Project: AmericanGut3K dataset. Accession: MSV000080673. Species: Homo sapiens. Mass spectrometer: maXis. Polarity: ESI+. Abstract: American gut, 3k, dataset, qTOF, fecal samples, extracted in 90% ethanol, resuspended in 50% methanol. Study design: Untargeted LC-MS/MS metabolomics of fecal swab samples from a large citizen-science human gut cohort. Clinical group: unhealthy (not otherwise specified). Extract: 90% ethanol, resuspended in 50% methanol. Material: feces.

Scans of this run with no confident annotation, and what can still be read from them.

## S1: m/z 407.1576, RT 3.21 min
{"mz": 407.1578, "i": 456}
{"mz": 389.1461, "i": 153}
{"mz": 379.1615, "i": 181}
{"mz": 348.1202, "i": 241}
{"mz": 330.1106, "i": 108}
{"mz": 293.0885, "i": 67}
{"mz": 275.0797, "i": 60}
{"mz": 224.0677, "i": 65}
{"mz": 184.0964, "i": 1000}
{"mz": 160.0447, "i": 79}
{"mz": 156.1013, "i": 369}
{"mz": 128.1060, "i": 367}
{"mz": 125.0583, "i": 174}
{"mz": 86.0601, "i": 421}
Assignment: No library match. No formula scored well. Mass differences fit H2O to 389.1461, CO to 379.1615. Small ions: 86.0601 C4H8NO+.

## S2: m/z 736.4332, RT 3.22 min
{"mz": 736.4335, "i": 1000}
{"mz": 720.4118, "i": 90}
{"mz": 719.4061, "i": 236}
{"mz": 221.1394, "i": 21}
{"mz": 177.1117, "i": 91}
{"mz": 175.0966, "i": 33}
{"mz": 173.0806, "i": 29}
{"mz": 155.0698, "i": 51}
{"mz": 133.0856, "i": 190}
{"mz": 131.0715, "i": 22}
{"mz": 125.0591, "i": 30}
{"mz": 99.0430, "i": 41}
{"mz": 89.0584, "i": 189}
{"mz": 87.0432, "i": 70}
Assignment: Tentative composition C32H66NO17+. Confidence 0.56.
Peaks:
  87.0432 = C4H7O2+
  99.0430 = C5H7O2+
  125.0591 = C7H9O2+
  133.0856 = C6H13O3+
  155.0698 = C8H11O3+
  173.0806 = C8H13O4+
  175.0966 = C8H15O4+
  177.1117 = C8H17O4+
  719.4061 = C32H63O17+ (loss of NH3)
  736.4335 = precursor

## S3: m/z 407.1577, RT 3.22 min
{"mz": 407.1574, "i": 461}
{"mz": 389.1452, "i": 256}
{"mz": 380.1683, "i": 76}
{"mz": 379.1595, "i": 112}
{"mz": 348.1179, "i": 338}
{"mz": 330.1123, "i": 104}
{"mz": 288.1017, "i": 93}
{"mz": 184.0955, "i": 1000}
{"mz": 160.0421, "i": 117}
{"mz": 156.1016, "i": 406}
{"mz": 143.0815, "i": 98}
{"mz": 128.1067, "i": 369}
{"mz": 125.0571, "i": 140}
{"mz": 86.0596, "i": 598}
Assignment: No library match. Formula candidates: C21H24N2NaO5+ (76% of fragment height). Mass differences fit H2O to 389.1452. Small ions: 86.0596 C4H8NO+.

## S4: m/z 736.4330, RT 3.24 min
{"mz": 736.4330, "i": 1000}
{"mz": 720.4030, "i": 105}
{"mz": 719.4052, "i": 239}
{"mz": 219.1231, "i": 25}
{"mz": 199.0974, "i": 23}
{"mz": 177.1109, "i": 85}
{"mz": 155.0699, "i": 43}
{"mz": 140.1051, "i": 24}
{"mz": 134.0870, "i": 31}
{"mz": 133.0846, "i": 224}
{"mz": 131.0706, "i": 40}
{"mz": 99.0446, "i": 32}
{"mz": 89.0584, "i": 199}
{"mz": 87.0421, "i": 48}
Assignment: Tentative composition C32H66NO17+. Confidence 0.56.
Peaks:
  99.0446 = C5H7O2+
  131.0706 = C6H11O3+
  133.0846 = C6H13O3+
  155.0699 = C8H11O3+
  177.1109 = C8H17O4+
  219.1231 = C10H19O5+
  719.4052 = C32H63O17+ (loss of NH3)
  720.4030 = C31H62NO17+ (loss of CH4)
  736.4330 = precursor

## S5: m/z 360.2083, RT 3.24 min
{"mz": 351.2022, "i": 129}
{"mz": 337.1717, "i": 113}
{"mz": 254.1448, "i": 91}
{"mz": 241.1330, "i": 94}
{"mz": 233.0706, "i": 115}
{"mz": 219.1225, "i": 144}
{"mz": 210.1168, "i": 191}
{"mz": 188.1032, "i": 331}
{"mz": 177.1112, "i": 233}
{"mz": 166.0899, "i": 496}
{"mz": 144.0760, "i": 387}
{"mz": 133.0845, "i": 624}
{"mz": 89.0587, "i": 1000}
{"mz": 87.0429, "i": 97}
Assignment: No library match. No formula scored well. Small ions: 144.0760 C5H10N3O2+, 89.0587 C4H9O2+, 87.0429 C4H7O2+.

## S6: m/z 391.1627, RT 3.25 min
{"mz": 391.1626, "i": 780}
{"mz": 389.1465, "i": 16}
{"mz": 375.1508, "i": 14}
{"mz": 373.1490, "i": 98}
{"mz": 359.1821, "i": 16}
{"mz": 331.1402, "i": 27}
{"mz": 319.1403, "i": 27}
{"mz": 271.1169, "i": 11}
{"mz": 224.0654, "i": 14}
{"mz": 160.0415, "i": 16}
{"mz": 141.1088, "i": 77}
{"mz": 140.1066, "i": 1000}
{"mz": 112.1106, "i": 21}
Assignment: Tentative composition C21H24N2NaO4+. This ion alone may not settle the call. Confidence 0.74.
Peaks:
  140.1066 = C8H14NO+
  373.1490 = C21H22N2NaO3+ (loss of H2O)
  391.1626 = precursor

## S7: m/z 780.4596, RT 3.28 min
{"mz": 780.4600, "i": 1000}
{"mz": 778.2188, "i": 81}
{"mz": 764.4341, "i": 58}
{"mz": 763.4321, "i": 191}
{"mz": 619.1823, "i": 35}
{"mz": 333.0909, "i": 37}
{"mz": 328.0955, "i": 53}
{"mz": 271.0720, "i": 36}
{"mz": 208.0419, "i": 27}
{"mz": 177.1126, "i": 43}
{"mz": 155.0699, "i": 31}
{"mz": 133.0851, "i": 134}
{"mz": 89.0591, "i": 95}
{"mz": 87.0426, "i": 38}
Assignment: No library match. No formula scored well. Mass differences fit NH3 to 763.4321. Small ions: 89.0591 C4H9O2+.

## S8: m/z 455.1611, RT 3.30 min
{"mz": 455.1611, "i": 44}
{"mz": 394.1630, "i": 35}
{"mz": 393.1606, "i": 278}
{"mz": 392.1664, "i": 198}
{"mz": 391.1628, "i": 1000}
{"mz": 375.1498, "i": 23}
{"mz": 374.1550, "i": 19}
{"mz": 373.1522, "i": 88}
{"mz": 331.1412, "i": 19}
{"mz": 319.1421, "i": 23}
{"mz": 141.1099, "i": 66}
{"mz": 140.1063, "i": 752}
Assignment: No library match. Formula candidates: C17H32N2O8PS+ (94% of fragment height).

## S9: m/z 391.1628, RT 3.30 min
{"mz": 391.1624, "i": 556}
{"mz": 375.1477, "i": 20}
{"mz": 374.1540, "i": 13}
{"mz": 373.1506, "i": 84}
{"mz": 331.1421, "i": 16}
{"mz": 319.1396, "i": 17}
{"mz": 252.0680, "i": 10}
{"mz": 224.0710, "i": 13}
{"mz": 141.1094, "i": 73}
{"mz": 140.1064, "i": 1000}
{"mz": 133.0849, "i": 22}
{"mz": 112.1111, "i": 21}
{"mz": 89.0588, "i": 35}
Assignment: C21H24N2NaO4+; most likely C21H24N2O4 as [M+Na]+. No structure assigned. This ion alone may not settle the call. Confidence 0.75.
Peaks:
  140.1064 = C8H14NO+
  373.1506 = C21H22N2NaO3+ (loss of H2O)
  391.1624 = precursor

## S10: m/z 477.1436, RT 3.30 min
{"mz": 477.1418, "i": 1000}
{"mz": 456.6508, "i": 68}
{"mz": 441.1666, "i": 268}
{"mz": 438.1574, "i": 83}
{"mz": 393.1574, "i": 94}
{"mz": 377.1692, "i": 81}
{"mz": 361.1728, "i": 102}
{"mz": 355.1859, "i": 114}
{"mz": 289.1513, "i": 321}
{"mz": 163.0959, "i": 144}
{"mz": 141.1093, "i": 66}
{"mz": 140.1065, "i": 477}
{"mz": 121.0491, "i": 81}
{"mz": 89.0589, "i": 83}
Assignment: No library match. No formula scored well. Mass differences fit HCl to 441.1666. Small ions: 89.0589 C4H9O2+.

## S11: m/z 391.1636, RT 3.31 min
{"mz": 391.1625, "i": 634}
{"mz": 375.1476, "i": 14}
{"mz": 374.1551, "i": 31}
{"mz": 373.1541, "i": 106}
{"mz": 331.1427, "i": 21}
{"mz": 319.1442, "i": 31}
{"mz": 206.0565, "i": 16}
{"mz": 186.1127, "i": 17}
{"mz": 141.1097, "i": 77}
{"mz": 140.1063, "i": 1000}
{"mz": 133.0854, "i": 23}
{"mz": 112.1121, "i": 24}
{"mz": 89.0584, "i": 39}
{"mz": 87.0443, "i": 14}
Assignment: C21H24N2NaO4+; most likely C21H24N2O4 as [M+Na]+. No structure assigned. This ion alone may not settle the call. Confidence 0.73.
Peaks:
  140.1063 = C8H14NO+
  391.1625 = precursor

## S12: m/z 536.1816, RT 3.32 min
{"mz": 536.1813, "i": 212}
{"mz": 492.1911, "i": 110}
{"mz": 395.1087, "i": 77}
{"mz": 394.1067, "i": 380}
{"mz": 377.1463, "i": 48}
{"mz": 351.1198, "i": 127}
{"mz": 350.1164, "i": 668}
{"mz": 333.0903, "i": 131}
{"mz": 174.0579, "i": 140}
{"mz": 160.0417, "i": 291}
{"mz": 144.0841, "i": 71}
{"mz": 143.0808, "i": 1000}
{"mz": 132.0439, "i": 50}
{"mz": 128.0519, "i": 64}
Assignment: [M+H]+ of C23H29N5O8S; probably CCN1CCN(C(=O)NC(C(=O)NC(C(=O)O)C2NC(C(=O)O)C(C)(C)S2)c2ccccc2)C(=O)C1=O or a near isomer. Confidence 0.75.
Peaks:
  128.0519 = C6H10NS+
  132.0439 = C8H6NO+
  143.0808 = C6H11N2O2+
  160.0417 = C6H10NO2S+
  174.0579 = C7H12NO2S+
  333.0903 = C16H17N2O4S+
  350.1164 = C16H20N3O4S+
  394.1067 = C17H20N3O6S+
  492.1911 = C22H30N5O6S+ (loss of CO2)
  536.1813 = precursor
Chance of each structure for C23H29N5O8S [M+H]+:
  CCN1CCN(C(=O)NC(C(=O)NC(C(=O)O)C2NC(C(=O)O)C(C)(C)S2)c2ccccc2)C(=O)C1=O, p=0.75
  something else, p=0.25

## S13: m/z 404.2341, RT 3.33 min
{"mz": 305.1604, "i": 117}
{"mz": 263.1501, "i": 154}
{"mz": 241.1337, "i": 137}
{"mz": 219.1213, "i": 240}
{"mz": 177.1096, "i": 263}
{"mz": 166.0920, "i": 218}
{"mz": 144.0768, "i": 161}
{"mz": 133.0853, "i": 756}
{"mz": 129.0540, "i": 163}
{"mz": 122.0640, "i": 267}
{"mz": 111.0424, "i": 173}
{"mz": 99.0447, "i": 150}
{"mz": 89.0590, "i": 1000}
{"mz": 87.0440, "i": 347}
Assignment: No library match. No formula scored well. Small ions: 99.0447 C5H7O2+, 89.0590 C4H9O2+, 87.0440 C4H7O2+.

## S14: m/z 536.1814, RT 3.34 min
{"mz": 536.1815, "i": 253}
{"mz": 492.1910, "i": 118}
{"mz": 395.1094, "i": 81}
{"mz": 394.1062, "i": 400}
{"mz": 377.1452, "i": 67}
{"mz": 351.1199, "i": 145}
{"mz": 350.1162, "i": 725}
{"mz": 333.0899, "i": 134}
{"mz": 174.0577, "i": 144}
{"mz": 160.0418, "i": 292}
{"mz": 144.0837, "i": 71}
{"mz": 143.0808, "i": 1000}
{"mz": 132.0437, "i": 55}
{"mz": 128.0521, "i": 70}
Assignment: [M+H]+ of C23H29N5O8S; probably CCN1CCN(C(=O)NC(C(=O)NC(C(=O)O)C2NC(C(=O)O)C(C)(C)S2)c2ccccc2)C(=O)C1=O or a near isomer. Likely class: Carboxylic acids and derivatives. Confidence 0.75.
Peaks:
  128.0521 = C6H10NS+
  132.0437 = C8H6NO+
  143.0808 = C6H11N2O2+
  160.0418 = C6H10NO2S+
  174.0577 = C7H12NO2S+
  333.0899 = C16H17N2O4S+
  350.1162 = C16H20N3O4S+
  377.1452 = C17H21N4O6+
  394.1062 = C17H20N3O6S+
  492.1910 = C22H30N5O6S+ (loss of CO2)
  536.1815 = precursor
Chance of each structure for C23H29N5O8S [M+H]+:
  CCN1CCN(C(=O)NC(C(=O)NC(C(=O)O)C2NC(C(=O)O)C(C)(C)S2)c2ccccc2)C(=O)C1=O, p=0.75
  something else, p=0.25

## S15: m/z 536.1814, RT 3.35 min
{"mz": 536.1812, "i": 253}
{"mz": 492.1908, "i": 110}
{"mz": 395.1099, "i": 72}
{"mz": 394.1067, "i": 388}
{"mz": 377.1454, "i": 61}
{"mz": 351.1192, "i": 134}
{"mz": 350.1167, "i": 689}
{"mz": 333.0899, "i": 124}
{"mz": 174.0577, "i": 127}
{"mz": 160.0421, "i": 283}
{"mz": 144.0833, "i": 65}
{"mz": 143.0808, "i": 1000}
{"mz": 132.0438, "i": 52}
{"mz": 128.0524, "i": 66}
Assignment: [M+H]+ of C23H29N5O8S; probably CCN1CCN(C(=O)NC(C(=O)NC(C(=O)O)C2NC(C(=O)O)C(C)(C)S2)c2ccccc2)C(=O)C1=O or a near isomer. Likely class: Carboxylic acids and derivatives. Confidence 0.75.
Peaks:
  128.0524 = C6H10NS+
  132.0438 = C8H6NO+
  143.0808 = C6H11N2O2+
  160.0421 = C6H10NO2S+
  174.0577 = C7H12NO2S+
  333.0899 = C16H17N2O4S+
  350.1167 = C16H20N3O4S+
  377.1454 = C17H21N4O6+
  394.1067 = C17H20N3O6S+
  492.1908 = C22H30N5O6S+ (loss of CO2)
  536.1812 = precursor
Chance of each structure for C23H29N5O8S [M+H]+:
  CCN1CCN(C(=O)NC(C(=O)NC(C(=O)O)C2NC(C(=O)O)C(C)(C)S2)c2ccccc2)C(=O)C1=O, p=0.75
  something else, p=0.25

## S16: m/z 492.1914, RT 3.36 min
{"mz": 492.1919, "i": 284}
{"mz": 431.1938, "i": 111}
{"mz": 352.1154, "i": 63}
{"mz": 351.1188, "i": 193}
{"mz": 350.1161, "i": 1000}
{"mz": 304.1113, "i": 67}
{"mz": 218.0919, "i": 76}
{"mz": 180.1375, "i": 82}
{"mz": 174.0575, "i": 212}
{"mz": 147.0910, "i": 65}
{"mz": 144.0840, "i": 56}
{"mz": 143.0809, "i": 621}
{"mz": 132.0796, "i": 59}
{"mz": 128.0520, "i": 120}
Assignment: [M+H]+ of C22H29N5O6S, probably CCN1CCN(C(=O)NC(C(=O)NCC2NC(C(=O)O)C(C)(C)S2)c2ccccc2)C(=O)C1=O. Likely class: Carboxylic acids and derivatives. Confidence 0.77.
Peaks:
  128.0520 = C6H10NS+
  132.0796 = C9H10N+
  143.0809 = C6H11N2O2+ (*N1CCN(CC)C(=O)C1=O)
  147.0910 = C9H11N2+
  174.0575 = C7H12NO2S+ (*CC1NC(C(=O)O)C(C)(C)S1)
  180.1375 = C11H18NO+
  218.0919 = C11H12N3O2+
  304.1113 = C15H18N3O2S+
  350.1161 = C16H20N3O4S+ (*C(=O)NC(C(=O)NCC1NC(C(=O)O)C(C)(C)S1)c1ccccc1)
  352.1154 = C20H18NO5+
  431.1938 = C21H27N4O6+ (loss of CH3NS)
  492.1919 = precursor
Chance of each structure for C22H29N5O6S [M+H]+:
  CCN1CCN(C(=O)NC(C(=O)NCC2NC(C(=O)O)C(C)(C)S2)c2ccccc2)C(=O)C1=O, p=0.77
  something else, p=0.23

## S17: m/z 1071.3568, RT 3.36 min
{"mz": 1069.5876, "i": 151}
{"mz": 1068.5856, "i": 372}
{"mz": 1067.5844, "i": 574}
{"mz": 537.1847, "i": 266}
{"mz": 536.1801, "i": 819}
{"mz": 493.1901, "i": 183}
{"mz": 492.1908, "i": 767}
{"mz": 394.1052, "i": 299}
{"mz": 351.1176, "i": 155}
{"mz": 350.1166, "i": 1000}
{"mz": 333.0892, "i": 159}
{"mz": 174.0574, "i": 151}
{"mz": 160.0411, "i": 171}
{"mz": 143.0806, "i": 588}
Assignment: Tentative composition C46H59N10O16S2+. Confidence 0.87.
Peaks:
  143.0806 = C6H11N2O2+
  174.0574 = C7H12NO2S+

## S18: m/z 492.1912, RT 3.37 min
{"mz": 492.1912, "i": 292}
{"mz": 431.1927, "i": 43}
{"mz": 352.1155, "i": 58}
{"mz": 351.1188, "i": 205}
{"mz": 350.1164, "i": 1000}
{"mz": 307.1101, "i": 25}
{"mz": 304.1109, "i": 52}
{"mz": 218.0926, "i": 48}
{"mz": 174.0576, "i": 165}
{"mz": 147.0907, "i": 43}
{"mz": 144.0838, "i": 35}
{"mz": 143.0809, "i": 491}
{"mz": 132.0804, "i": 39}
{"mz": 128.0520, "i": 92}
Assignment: [M+H]+ of C22H29N5O6S, probably CCN1CCN(C(=O)NC(C(=O)NCC2NC(C(=O)O)C(C)(C)S2)c2ccccc2)C(=O)C1=O. Likely class: Carboxylic acids and derivatives. Confidence 0.77.
Peaks:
  128.0520 = C6H10NS+
  143.0809 = C6H11N2O2+ (*N1CCN(CC)C(=O)C1=O)
  147.0907 = C9H11N2+
  174.0576 = C7H12NO2S+ (*CC1NC(C(=O)O)C(C)(C)S1)
  218.0926 = C11H12N3O2+
  304.1109 = C15H18N3O2S+
  350.1164 = C16H20N3O4S+ (*C(=O)NC(C(=O)NCC1NC(C(=O)O)C(C)(C)S1)c1ccccc1)
  352.1155 = C20H18NO5+
  431.1927 = C21H27N4O6+ (loss of CH3NS)
  492.1912 = precursor
Chance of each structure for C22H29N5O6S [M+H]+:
  CCN1CCN(C(=O)NC(C(=O)NCC2NC(C(=O)O)C(C)(C)S2)c2ccccc2)C(=O)C1=O, p=0.77
  something else, p=0.23

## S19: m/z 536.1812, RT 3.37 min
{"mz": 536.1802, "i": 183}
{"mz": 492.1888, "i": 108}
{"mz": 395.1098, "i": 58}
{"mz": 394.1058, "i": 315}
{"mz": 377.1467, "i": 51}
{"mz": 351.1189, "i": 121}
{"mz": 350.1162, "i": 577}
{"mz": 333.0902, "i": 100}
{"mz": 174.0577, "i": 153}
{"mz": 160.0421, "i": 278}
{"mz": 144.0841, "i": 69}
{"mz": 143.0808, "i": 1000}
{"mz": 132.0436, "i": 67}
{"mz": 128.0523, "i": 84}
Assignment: [M+H]+ of C23H29N5O8S; probably CCN1CCN(C(=O)NC(C(=O)NC(C(=O)O)C2NC(C(=O)O)C(C)(C)S2)c2ccccc2)C(=O)C1=O or a near isomer. Confidence 0.75.
Peaks:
  128.0523 = C6H10NS+
  132.0436 = C8H6NO+
  143.0808 = C6H11N2O2+
  160.0421 = C6H10NO2S+
  174.0577 = C7H12NO2S+
  333.0902 = C16H17N2O4S+
  350.1162 = C16H20N3O4S+
  394.1058 = C17H20N3O6S+
  492.1888 = C22H30N5O6S+ (loss of CO2)
  536.1802 = precursor
Chance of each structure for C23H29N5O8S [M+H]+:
  CCN1CCN(C(=O)NC(C(=O)NC(C(=O)O)C2NC(C(=O)O)C(C)(C)S2)c2ccccc2)C(=O)C1=O, p=0.75
  something else, p=0.25

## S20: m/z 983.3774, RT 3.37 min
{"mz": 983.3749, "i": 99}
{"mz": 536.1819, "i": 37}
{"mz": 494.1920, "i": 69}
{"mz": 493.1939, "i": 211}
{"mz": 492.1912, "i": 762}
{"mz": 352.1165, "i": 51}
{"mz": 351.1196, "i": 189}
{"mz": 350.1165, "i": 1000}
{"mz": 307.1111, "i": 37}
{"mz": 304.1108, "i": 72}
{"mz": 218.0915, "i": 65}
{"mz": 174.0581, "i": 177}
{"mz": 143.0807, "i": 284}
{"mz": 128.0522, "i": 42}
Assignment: Tentative composition C44H59N10O12S2+. Likely class: Carboxylic acids and derivatives. Confidence 0.89.
Peaks:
  128.0522 = C6H10NS+
  143.0807 = C6H11N2O2+
  174.0581 = C7H12NO2S+
  983.3749 = precursor

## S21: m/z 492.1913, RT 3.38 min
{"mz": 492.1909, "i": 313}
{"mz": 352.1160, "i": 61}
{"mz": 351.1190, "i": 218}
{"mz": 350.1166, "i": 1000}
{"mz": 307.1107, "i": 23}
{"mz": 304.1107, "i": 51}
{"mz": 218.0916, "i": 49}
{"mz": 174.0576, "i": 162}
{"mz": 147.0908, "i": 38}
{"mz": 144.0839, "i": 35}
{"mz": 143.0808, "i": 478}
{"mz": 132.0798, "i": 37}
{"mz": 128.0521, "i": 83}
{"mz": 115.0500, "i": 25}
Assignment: [M+H]+ of C22H29N5O6S, probably CCN1CCN(C(=O)NC(C(=O)NCC2NC(C(=O)O)C(C)(C)S2)c2ccccc2)C(=O)C1=O. Confidence 0.77.
Peaks:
  128.0521 = C6H10NS+
  143.0808 = C6H11N2O2+ (*N1CCN(CC)C(=O)C1=O)
  174.0576 = C7H12NO2S+ (*CC1NC(C(=O)O)C(C)(C)S1)
  218.0916 = C11H12N3O2+
  304.1107 = C15H18N3O2S+
  350.1166 = C16H20N3O4S+ (*C(=O)NC(C(=O)NCC1NC(C(=O)O)C(C)(C)S1)c1ccccc1)
  352.1160 = C20H18NO5+
  492.1909 = precursor
Chance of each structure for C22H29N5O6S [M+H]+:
  CCN1CCN(C(=O)NC(C(=O)NCC2NC(C(=O)O)C(C)(C)S2)c2ccccc2)C(=O)C1=O, p=0.77
  something else, p=0.23

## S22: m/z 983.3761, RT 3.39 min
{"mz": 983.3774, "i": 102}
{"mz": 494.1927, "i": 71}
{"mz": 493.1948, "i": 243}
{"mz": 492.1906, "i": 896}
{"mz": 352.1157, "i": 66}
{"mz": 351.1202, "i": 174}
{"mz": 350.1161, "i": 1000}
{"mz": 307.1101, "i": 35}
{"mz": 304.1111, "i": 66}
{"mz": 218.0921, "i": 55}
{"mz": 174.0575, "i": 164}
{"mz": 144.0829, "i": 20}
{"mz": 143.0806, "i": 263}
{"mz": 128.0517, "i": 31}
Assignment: Tentative composition C44H59N10O12S2+. Likely class: Carboxylic acids and derivatives. Confidence 0.89.
Peaks:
  143.0806 = C6H11N2O2+
  174.0575 = C7H12NO2S+
  983.3774 = precursor

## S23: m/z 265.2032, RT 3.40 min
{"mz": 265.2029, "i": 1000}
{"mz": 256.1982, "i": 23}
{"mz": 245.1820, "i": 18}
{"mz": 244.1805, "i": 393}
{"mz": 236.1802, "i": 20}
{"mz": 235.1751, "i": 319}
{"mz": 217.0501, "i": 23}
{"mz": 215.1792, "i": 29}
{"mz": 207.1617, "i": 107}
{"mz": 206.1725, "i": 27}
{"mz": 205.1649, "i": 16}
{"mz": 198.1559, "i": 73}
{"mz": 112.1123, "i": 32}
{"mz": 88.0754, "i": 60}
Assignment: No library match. No formula scored well. Small ions: 112.1123 C7H14N+, 88.0754 C4H10NO+.

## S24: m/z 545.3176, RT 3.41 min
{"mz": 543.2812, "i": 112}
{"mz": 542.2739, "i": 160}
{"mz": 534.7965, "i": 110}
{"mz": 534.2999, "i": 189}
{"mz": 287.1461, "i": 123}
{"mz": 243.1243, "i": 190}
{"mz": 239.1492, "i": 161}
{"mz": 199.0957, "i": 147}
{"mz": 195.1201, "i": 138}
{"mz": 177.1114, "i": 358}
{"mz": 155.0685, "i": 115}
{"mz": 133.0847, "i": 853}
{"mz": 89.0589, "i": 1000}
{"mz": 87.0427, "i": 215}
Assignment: C24H49O13+; most likely C24H48O13 as [M+H]+. No structure assigned. A better scan would help confirm this. Confidence 0.77.
Peaks:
  89.0589 = C4H9O2+
  133.0847 = C6H13O3+
  177.1114 = C8H17O4+
  199.0957 = C10H15O4+
  239.1492 = C10H23O6+
Chance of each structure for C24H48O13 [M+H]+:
  CC(=O)OCCOCCOCCOCCOCCOCCOCCOCCOCCOCCOCCO (in silico), p=0.14
  something else, p=0.86

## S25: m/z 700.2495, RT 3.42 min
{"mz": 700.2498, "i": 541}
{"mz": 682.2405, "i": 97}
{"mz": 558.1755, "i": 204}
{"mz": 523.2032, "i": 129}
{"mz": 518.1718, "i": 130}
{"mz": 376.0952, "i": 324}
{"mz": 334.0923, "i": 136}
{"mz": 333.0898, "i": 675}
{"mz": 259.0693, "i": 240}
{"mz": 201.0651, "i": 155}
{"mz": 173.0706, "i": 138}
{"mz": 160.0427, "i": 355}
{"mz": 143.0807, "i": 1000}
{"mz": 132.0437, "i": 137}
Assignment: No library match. Formula candidates: C35H40F2N3O8S+ (100% of fragment height); C29H42N5O13S+ (100% of fragment height). Top candidate: [M+H]+ of C35H39F2N3O8S. If C35H40F2N3O8S+: assigned ions: 682.2405 C35H38F2N3O7S+, 201.0651 C11H9N2O2+, 160.0427 C6H10NO2S+, 143.0807 C6H11N2O2+, 132.0437 C8H6NO+.

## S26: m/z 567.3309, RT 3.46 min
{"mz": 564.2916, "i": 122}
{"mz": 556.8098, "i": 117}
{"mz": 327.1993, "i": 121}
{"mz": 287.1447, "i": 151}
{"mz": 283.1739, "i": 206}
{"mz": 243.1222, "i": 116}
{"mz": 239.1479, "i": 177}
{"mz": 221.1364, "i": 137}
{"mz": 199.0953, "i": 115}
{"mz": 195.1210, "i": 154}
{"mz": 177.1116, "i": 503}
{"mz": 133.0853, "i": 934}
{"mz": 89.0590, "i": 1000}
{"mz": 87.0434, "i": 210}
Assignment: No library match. No formula scored well. Small ions: 89.0590 C4H9O2+, 87.0434 C4H7O2+.

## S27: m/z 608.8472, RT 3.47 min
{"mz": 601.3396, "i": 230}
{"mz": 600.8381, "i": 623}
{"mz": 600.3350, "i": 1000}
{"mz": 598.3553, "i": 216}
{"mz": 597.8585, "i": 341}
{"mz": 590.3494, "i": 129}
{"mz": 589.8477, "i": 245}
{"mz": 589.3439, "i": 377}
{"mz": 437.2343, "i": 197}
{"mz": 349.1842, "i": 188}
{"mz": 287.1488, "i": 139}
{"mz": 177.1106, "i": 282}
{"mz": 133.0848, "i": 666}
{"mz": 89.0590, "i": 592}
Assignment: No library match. No formula scored well. Small ions: 89.0590 C4H9O2+.

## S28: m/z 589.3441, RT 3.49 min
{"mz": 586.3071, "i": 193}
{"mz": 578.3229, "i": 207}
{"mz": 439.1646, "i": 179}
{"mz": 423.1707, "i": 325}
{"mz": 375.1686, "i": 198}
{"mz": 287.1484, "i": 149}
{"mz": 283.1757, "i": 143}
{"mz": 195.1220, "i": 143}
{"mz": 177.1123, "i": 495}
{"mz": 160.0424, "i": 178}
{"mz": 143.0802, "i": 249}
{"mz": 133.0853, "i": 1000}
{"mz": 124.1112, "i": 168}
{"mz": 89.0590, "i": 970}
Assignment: Tentative composition C26H53O14+. A better scan would help confirm this. Confidence 0.83.
Peaks:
  89.0590 = C4H9O2+
  133.0853 = C6H13O3+
  177.1123 = C8H17O4+
  195.1220 = C8H19O5+
  283.1757 = C12H27O7+
  287.1484 = C14H23O6+
  423.1707 = C14H31O14+
Chance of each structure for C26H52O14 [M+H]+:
  COC(=O)CCOCCOCCOCCOCCOCCOCCOCCOCCOCCOCCOCCO, p=0.07
  CC(=O)OCCOCCOCCOCCOCCOCCOCCOCCOCCOCCOCCOCCO (in silico), p=0.04
  something else, p=0.89

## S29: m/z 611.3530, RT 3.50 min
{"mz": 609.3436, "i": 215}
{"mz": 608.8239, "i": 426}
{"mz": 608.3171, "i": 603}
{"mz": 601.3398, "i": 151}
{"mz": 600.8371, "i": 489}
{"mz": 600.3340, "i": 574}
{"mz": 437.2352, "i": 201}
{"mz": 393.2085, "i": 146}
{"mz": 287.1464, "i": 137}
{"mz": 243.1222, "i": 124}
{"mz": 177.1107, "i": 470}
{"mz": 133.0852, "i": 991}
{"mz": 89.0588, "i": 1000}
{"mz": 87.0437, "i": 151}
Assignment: Tentative composition C34H52NaO8+. A better scan would help confirm this. Confidence 0.77.
Peaks:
  87.0437 = C4H7O2+
  243.1222 = C12H19O5+
  287.1464 = C12H24NaO6+
